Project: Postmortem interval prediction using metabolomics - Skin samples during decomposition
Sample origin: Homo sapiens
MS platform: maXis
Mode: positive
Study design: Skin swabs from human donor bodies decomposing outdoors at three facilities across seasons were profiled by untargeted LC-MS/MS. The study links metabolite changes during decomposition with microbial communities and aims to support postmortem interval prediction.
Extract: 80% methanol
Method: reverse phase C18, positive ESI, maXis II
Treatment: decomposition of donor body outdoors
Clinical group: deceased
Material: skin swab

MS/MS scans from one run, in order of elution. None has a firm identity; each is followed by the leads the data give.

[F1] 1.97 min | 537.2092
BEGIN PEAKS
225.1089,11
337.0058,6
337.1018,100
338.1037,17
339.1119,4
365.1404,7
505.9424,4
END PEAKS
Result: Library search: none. No confident formula.

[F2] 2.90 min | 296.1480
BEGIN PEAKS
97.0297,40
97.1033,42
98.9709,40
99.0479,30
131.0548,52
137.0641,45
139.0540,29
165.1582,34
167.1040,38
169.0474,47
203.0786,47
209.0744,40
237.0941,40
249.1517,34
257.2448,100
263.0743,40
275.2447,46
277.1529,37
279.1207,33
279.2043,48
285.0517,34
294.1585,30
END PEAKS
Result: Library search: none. No confident formula. Neutral losses: NH3 to 279.1207, C5H7NO3 to 167.1040.

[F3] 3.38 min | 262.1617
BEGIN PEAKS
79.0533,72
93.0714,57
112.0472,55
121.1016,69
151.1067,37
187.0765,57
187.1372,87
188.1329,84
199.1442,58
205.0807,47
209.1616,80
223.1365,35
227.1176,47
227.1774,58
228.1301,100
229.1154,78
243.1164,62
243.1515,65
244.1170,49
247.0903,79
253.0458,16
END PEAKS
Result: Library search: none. No confident formula. By mass alone: 121.1016 C9H13+, 93.0714 C7H9+.

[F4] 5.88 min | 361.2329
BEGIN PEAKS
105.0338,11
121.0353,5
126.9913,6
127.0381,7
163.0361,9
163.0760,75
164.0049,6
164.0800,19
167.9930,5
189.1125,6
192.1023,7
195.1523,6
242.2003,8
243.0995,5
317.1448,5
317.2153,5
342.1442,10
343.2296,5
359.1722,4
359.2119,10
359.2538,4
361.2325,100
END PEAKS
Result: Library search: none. Candidate ion formulas, none certain: C17H33N2O6+ 0.14.

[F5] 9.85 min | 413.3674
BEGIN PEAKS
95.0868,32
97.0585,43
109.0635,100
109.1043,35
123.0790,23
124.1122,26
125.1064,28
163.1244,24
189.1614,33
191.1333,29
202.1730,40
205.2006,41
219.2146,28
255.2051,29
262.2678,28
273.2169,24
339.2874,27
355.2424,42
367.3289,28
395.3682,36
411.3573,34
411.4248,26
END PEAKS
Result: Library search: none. No confident formula. Neutral losses: C2H6O to 367.3289. By mass alone: 95.0868 C7H11+.
